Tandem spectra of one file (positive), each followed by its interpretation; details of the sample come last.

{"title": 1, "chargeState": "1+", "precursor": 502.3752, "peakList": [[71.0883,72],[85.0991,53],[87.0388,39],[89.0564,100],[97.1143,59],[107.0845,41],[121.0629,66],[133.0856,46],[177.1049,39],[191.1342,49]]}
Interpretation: Tentative composition C27H52NO7+. Much of the strong signal is not assigned to this ion. It comes off at 1652 s.

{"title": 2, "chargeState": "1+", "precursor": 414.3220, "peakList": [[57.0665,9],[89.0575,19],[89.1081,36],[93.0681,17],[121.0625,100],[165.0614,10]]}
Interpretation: Tentative composition C23H44NO5+. The call may need more than this one scan. Much of the strong signal is not assigned to this ion. It comes off at 1659 s.

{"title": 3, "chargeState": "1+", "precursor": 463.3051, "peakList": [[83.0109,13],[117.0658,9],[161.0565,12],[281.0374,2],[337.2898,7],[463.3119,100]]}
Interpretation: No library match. Formula candidates: C25H44NaO6+, score 0.08. It comes off at 1659 s.

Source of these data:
Organism: Streptomyces sp.
Acquired on: 6530A Q-TOF LC/MS
Sample metadata: latitude and longitude as deposited: 18.06 N, 89.48 W
Study: Mexican Actinobacterial Isolates
Keywords: Streptomyces, Nocardia, Natural products
